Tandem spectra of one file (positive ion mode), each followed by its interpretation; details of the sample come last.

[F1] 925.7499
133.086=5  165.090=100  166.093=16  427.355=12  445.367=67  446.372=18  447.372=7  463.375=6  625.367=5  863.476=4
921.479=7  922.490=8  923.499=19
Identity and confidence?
Ion formula probably C58H101O8+. Confidence 0.80. RT = 6.6 min.
Peak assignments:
- m/z 165.090 C10H13O2+
- m/z 427.355 C29H47O2+
- m/z 445.367 C29H49O3+
- m/z 463.375 C29H51O4+

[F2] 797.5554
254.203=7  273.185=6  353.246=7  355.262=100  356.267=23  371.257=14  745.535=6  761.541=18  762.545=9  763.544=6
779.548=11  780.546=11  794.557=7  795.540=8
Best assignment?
Ion formula probably C48H77O9+. Confidence 0.76. RT = 6.7 min.
Peak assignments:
- m/z 273.185 C18H25O2+
- m/z 353.246 C24H33O2+
- m/z 355.262 C24H35O2+
- m/z 371.257 C24H35O3+
- m/z 779.548 C48H75O8+ (H2O lost)

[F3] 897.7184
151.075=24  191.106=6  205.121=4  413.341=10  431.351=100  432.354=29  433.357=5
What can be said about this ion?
Ion formula probably C56H97O8+. Confidence 0.61. RT = 6.7 min.
Peak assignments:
- m/z 151.075 C9H11O2+
- m/z 191.106 C12H15O2+
- m/z 205.121 C13H17O2+
- m/z 413.341 C28H45O2+
- m/z 431.351 C28H47O3+

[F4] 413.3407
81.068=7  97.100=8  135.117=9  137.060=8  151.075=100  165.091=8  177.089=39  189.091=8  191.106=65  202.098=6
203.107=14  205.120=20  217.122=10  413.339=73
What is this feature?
[M+H]+ of C28H44O2; a weak lead is CC(C)=CCCC(C)CCCC(C)=CCCC1(C)CCc2cc(O)c(C)c(C)c2O1 or something close to it. Confidence 0.52. RT = 6.7 min.
Peak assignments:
- m/z 81.068 C6H9+
- m/z 97.100 C7H13+
- m/z 135.117 C10H15+
- m/z 137.060 C8H9O2+
- m/z 151.075 C9H11O2+
- m/z 165.091 C10H13O2+
- m/z 177.089 C11H13O2+
- m/z 189.091 C12H13O2+
- m/z 191.106 C12H15O2+
- m/z 203.107 C13H15O2+
- m/z 205.120 C13H17O2+
- m/z 217.122 C14H17O2+ (C14H28 lost)
- m/z 413.339 C28H45O2+ precursor
Candidates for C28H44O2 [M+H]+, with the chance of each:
- CC(C)=CCCC(C)CCCC(C)=CCCC1(C)CCc2cc(O)c(C)c(C)c2O1: 37%
- CC(=CCCC1(C)CCc2c(C)c(O)cc(C)c2O1)CCC=C(C)CCCC(C)C: 20%
- C=CC(C(C)CCC=C(C)CCCC(C)C)C1(C)CCc2c(C)c(O)cc(C)c2O1: 3%
- not listed: 40%

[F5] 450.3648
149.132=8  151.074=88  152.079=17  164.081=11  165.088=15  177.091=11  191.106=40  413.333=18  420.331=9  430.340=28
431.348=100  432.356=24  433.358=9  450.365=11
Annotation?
By mass alone: 149.132 C11H17+. Formula candidates: C26H48N3O3+, score 0.12. RT = 6.7 min

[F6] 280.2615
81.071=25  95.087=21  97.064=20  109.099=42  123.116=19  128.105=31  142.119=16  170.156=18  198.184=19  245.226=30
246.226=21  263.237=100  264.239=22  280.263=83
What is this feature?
Probably FA 18:2 amide, C18H33NO, as [M+H]+. Confidence 0.88. RT = 6.7 min.
Peak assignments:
- m/z 97.064 C6H9O+ (C12H25N lost)
- m/z 109.099 C8H13+ (C10H21NO lost)
- m/z 123.116 C9H15+ (C9H19NO lost)
- m/z 128.105 C7H14NO+ (C11H20 lost)
- m/z 198.184 C12H24NO+ (C6H10 lost)
- m/z 245.226 C18H29+ (H2O + NH3 lost)
- m/z 263.237 C18H31O+ (NH3 lost)
- m/z 280.263 C18H34NO+ precursor

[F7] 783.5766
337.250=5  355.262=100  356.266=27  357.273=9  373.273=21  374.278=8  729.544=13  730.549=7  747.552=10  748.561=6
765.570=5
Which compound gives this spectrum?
[M+H]+ of C48H78O8; a weak lead is CC(CCC(=O)O)C1CCC2C3C(O)CC4CC(OC(=O)CCC(C)C5CCC6C7C(O)CC8CC(O)CCC8(C)C7CC(O)C56C)CCC4(C)C3CCC12C or something close to it. Confidence 0.51. RT = 6.8 min.
Peak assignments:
- m/z 337.250 C24H33O+
- m/z 355.262 C24H35O2+
- m/z 373.273 C24H37O3+
- m/z 729.544 C48H73O5+ (3 H2O lost)
- m/z 747.552 C48H75O6+ (2 H2O lost)
Candidates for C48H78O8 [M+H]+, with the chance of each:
- CC(CCC(=O)O)C1CCC2C3C(O)CC4CC(OC(=O)CCC(C)C5CCC6C7C(O)CC8CC(O)CCC8(C)C7CC(O)C56C)CCC4(C)C3CCC12C: 42%
- CC(CCC(=O)OC1CCC2(C)C(C1)CC(O)C1C2CC(O)C2(C)C(C(C)CCC(=O)O)CCC12)C1CCC2C3CCC4CC(O)CCC4(C)C3CC(O)C12C: 12%
- CC(CCC(=O)OC1CCC2(C)C(C1)CC(O)C1C2CC(O)C2(C)C(C(C)CCC(=O)O)CCC12)C1CCC2C3C(O)CC4CC(O)CCC4(C)C3CCC12C: 7%
- not listed: 39%

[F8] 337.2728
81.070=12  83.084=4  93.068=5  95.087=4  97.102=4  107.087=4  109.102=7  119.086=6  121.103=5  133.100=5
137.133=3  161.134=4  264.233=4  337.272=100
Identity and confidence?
By mass alone: 119.086 C9H11+, 97.102 C7H13+, 81.070 C6H9+. RT = 6.9 min

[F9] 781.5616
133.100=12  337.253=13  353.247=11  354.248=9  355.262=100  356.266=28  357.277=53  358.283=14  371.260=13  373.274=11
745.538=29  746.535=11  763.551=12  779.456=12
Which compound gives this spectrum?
Likely formula C48H76O8 ([M+H]+, ion C48H77O8+). Likely class: Steroids and steroid derivatives. Confidence 0.80. RT = 6.9 min.
Peak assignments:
- m/z 133.100 C10H13+
- m/z 337.253 C24H33O+
- m/z 353.247 C24H33O2+
- m/z 355.262 C24H35O2+
- m/z 357.277 C24H37O2+
- m/z 373.274 C24H37O3+
- m/z 745.538 C48H73O6+ (2 H2O lost)
- m/z 763.551 C48H75O7+ (H2O lost)

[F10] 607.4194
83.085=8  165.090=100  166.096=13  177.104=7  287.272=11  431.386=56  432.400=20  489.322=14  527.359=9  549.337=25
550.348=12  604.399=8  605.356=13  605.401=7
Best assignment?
Ion formula probably C35H59O8+. Confidence 0.87. RT = 7.0 min.
Peak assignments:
- m/z 83.085 C6H11+
- m/z 165.090 C10H13O2+
- m/z 287.272 C21H35+
- m/z 431.386 C29H51O2+ (C6H8O6 lost)
- m/z 489.322 C29H45O6+ (C6H14O2 lost)
- m/z 527.359 C29H51O8+ (C6H8 lost)
- m/z 549.337 C31H49O8+ (C4H10 lost)

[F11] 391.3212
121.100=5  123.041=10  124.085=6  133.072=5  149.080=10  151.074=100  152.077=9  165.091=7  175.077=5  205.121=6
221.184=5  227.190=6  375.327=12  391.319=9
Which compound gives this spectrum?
Formula candidates: C25H43O3+, score 0.54. Under C25H43O3+: assigned ions: 205.121 C13H17O2+, 165.091 C10H13O2+, 151.074 C9H11O2+, 121.100 C9H13+. RT = 7.1 min

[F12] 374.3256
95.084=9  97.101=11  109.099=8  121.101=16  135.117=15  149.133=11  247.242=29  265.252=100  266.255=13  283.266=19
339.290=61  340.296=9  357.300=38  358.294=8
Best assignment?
Probably MG 18:1, C21H40O4, as [M+NH4]+. Confidence 0.90. RT = 7.3 min.
Peak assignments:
- m/z 95.084 C7H11+
- m/z 97.101 C7H13+
- m/z 109.099 C8H13+
- m/z 121.101 C9H13+
- m/z 135.117 C10H15+
- m/z 247.242 C18H31+ (C3H13NO4 lost)
- m/z 265.252 C18H33O+ (C3H11NO3 lost)
- m/z 339.290 C21H39O3+ (H2O + NH3 lost)
- m/z 357.300 C21H41O4+ (NH3 lost)
- m/z 358.294 C20H40NO4+ (CH4 lost)

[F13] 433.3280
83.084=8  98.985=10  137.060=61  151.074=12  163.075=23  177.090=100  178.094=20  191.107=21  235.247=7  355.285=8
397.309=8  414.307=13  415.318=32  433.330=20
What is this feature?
[M+H]+ of C27H44O4; a weak lead is Cc1cc(O)cc2c1OC(C)(CCCC(C)CCCC(C)CCCC(C)C(=O)O)CC2 or something close to it. Confidence 0.65. RT = 7.3 min.
Peak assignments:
- m/z 83.084 C6H11+
- m/z 137.060 C8H9O2+
- m/z 151.074 C9H11O2+
- m/z 163.075 C10H11O2+
- m/z 177.090 C11H13O2+
- m/z 355.285 C21H39O4+ (C6H6 lost)
- m/z 397.309 C27H41O2+ (2 H2O lost)
- m/z 415.318 C27H43O3+ (H2O lost)
- m/z 433.330 C27H45O4+ precursor
Candidates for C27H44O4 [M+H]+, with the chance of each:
- Cc1cc(O)cc2c1OC(C)(CCCC(C)CCCC(C)CCCC(C)C(=O)O)CC2: 65%
- not listed: 35%

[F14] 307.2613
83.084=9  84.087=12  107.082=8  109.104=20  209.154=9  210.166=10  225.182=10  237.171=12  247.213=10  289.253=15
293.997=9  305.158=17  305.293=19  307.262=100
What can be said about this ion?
The ion is C20H35O2+. This scan alone may not settle the call. RT = 7.5 min

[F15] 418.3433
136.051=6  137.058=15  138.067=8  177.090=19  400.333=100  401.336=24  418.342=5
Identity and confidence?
Ion formula probably C25H44N3O2+. This scan alone may not settle the call. Confidence 0.79. RT = 7.5 min.
Peak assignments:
- m/z 137.058 C8H9O2+
- m/z 177.090 C11H13O2+
- m/z 400.333 C25H42N3O+ (H2O lost)
- m/z 418.342 C25H44N3O2+ precursor

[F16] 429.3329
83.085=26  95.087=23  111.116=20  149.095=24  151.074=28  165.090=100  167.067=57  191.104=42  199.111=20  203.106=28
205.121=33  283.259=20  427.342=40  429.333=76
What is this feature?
By mass alone: 111.116 C8H15+, 83.085 C6H11+. RT = 7.5 min

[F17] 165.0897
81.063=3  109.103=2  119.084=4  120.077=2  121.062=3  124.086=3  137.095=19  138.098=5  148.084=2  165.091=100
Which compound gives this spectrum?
Ion formula probably C10H13O2+. Possibly formed in the source. Confidence 0.84. RT = 7.7 min.
Peak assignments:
- m/z 119.084 C9H11+ (CH2O2 lost)
- m/z 137.095 C9H13O+ (CO lost)
- m/z 165.091 C10H13O2+ precursor

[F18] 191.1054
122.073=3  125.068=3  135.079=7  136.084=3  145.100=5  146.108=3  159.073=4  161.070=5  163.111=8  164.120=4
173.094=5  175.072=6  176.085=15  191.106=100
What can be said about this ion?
Ion formula probably C12H15O2+. RT = 7.8 min

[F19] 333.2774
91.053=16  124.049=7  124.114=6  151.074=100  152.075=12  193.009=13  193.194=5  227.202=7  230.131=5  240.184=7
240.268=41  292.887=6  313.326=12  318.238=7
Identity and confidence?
The ion is C22H37O2+. This scan alone may not settle the call. Confidence 0.94. RT = 7.8 min.
Peak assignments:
- m/z 91.053 C7H7+
- m/z 151.074 C9H11O2+ (C13H26 lost)
- m/z 193.194 C14H25+ (C8H12O2 lost)

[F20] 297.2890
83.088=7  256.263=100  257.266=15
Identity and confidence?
Ion formula probably C18H37N2O+. This ion alone may not settle the call. Confidence 0.77. RT = 7.8 min.
Peak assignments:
- m/z 256.263 C16H34NO+ (C2H3N lost)

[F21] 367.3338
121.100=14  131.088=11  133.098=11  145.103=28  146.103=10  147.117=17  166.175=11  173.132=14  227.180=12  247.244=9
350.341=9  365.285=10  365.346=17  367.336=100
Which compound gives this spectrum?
The ion is C27H43+. This scan alone may not settle the call. RT = 7.9 min

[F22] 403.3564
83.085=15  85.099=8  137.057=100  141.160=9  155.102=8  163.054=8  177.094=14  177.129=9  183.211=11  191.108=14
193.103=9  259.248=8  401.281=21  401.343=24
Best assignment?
Ion formula probably C27H47O2+. Some main peaks are unassigned, so the spectrum may be mixed. RT = 7.9 min

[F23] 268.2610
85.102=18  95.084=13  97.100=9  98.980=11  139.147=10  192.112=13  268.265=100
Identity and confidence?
Ion formula probably C17H34NO+. This scan alone may not settle the call. RT = 8.0 min

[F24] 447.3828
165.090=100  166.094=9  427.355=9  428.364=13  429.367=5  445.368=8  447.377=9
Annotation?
[M+H]+ of C29H50O3; a weak lead is Cc1c(C)c2c(c(C)c1O)CCC(C)(CCCC(C)CC(O)CC(C)CCCC(C)C)O2 or something close to it. Confidence 0.52. RT = 8.1 min.
Peak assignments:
- m/z 165.090 C10H13O2+
- m/z 447.377 C29H51O3+ precursor
Candidates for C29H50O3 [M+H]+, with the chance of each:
- 13-hydroxy-alpha-tocopherol, Cc1c(C)c2c(c(C)c1O)CCC(C)(CCCC(C)CCCC(C)CCCC(C)CO)O2: 30%
- Cc1c(C)c2c(c(C)c1O)CCC(C)(CCCC(C)CC(O)CC(C)CCCC(C)C)O2: 11%
- Cc1c(C)c2c(c(C)c1O)CCC(C)(CCCC(C)CCCC(C)CCCC(C)(C)O)O2: 6%
- Tocopherylquinone, CC1=C(C)C(=O)C(CCC(C)(O)CCCC(C)CCCC(C)CCCC(C)C)=C(C)C1=O: 3%
- not listed: 50%

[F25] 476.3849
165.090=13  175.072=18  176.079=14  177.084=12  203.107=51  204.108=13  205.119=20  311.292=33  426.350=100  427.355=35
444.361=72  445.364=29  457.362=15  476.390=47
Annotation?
Formula candidates: C26H55NO4P+, score 0.25. RT = 8.2 min

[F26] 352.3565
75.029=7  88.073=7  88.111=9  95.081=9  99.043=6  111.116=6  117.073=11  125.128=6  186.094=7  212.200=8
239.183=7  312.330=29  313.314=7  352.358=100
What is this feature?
Ion formula probably C23H46NO+. This ion alone may not settle the call. RT = 8.2 min

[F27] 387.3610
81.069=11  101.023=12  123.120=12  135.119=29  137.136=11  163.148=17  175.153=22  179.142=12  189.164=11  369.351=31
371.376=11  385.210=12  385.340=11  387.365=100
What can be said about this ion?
Losses from the precursor: H2O to 369.351. By mass alone: 163.148 C12H19+. RT = 8.2 min

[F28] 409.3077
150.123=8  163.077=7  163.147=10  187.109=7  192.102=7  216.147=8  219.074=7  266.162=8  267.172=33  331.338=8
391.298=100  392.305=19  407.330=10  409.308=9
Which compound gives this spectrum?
Ion formula probably C28H41O2+. This scan alone may not settle the call. Confidence 0.79. RT = 8.3 min.
Peak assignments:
- m/z 163.147 C12H19+
- m/z 187.109 C13H15O+
- m/z 267.172 C19H23O+ (C9H18O lost)
- m/z 391.298 C28H39O+ (H2O lost)
- m/z 409.308 C28H41O2+ precursor

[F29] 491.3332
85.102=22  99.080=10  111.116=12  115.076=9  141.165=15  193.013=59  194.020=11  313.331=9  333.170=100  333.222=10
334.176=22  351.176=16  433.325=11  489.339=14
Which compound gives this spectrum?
Ion formula probably C29H47O6+. This scan alone may not settle the call. Confidence 0.76. RT = 8.4 min.
Peak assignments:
- m/z 85.102 C6H13+
- m/z 99.080 C6H11O+
- m/z 111.116 C8H15+
- m/z 115.076 C6H11O2+
- m/z 193.013 C9H5O5+
- m/z 333.170 C19H25O5+ (C10H22O lost)
- m/z 351.176 C19H27O6+ (C10H20 lost)

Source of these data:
Organism or sample type: Homo sapiens
Mass spectrometer: maXis
Study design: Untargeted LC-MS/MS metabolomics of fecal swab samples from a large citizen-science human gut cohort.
Material: feces
Clinical group: unhealthy (not otherwise specified)
Extract: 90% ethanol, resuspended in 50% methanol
Project: AmericanGut3K dataset
Tags: Fecal
Repository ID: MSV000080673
